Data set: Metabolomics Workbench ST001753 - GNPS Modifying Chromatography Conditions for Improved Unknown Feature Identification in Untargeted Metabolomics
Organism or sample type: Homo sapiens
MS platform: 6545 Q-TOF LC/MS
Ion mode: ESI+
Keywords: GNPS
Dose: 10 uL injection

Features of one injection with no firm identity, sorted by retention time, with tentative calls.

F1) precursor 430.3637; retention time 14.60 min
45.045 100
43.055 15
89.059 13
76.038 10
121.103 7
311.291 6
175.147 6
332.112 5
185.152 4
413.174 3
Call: Ranked ion formulas (unconfirmed): C23H48N3O4+ (score 0.61, explains 80%). If right, neutral C23H47N3O4, [M+H]+. If C23H48N3O4+: fragments: 185.152 C11H21O2+, 175.147 C13H19+, 76.038 C2H6NO2+, 43.055 C3H7+. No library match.

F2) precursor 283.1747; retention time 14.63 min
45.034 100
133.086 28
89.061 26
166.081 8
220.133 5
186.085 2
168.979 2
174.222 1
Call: Tentatively Hexaethylene glycol, OCCOCCOCCOCCOCCOCCO (C12H26O7, [M+H]+). Likely class: Organooxygen compounds.
Peaks:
133.086 = C6H13O3+
89.061 = C4H9O2+
45.034 = C2H5O+
Chance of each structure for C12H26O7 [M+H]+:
Hexaethylene glycol, OCCOCCOCCOCCOCCOCCO: 0.68
none of these: 0.32

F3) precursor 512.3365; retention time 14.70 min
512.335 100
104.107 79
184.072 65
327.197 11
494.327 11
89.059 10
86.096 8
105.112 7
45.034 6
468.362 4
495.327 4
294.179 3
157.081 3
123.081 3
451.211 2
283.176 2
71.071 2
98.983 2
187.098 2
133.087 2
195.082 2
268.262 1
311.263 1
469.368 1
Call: A weak lead: LPC 16:0;O, C24H50NO8P, [M+H]+.
Peaks:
512.335 = C24H51NO8P+ precursor
494.327 = C24H49NO7P+ loss of H2O
184.072 = C5H15NO4P+
104.107 = C5H14NO+
89.059 = C4H9O2+
86.096 = C5H12N+
45.034 = C2H5O+

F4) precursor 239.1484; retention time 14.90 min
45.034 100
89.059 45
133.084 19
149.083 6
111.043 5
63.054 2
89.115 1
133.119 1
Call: Likely pentaethylene glycol, OCCOCCOCCOCCOCCO or a close isomer (C10H22O6, [M+H]+). Likely class: Organooxygen compounds.
Peaks:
111.043 = C6H7O2+
89.059 = C4H9O2+
45.034 = C2H5O+
Chance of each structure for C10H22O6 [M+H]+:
pentaethylene glycol, OCCOCCOCCOCCOCCO: 0.33
none of these: 0.67

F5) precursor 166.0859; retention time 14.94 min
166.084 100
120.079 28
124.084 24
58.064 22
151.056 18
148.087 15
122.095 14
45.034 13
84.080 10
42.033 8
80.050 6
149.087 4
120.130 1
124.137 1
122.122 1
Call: Neutral losses: CO2 to 122.095, CH2O2 to 120.079. By mass alone: 84.080 C5H10N+, 80.050 C5H6N+, 45.034 C2H5O+, 42.033 C2H4N+. Often a marker: 84.080 (lysine or pipecolate immonium); isomers are possible. No formula scored well. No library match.

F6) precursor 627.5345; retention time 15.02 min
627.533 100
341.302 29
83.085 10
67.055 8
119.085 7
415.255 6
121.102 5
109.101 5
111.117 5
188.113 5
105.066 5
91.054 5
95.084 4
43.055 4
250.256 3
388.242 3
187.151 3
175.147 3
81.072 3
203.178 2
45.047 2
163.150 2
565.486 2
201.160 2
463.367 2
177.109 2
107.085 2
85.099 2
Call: Ion formula probably C41H71O4+. This scan alone may not settle the call.
Peaks:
627.533 = C41H71O4+ precursor
203.178 = C15H23+
175.147 = C13H19+
121.102 = C9H13+
119.085 = C9H11+
111.117 = C8H15+
109.101 = C8H13+
107.085 = C8H11+
95.084 = C7H11+
91.054 = C7H7+
83.085 = C6H11+
67.055 = C5H7+
43.055 = C3H7+

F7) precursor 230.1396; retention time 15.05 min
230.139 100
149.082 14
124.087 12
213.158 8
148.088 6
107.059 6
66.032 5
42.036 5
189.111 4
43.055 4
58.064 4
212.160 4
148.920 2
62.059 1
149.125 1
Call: Ion formula probably C12H16N5+. Likely class: Diazines. This scan alone may not settle the call.
Peaks:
230.139 = C12H16N5+ precursor
149.082 = C7H9N4+ loss of C5H7N
148.088 = C8H10N3+ loss of C4H6N2
124.087 = C6H10N3+
58.064 = C3H8N+
43.055 = C3H7+

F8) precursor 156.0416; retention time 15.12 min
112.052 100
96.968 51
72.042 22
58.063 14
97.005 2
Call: Likely formula C3H10NO4P ([M+H]+, ion C3H11NO4P+).
Peaks:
96.968 = H2O4P+ loss of C3H9N
Chance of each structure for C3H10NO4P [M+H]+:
N-Methylethanolamine phosphate, CNCCOP(=O)(O)O: 0.08
(propan-2-ylamino) dihydrogen phosphate, CC(C)NOP(=O)(O)O: 0.05
(dimethylamino)methyl dihydrogen phosphate, CN(C)COP(=O)(O)O: 0.04
ethylaminomethyl dihydrogen phosphate, CCNCOP(=O)(O)O: 0.03
none of these: 0.80
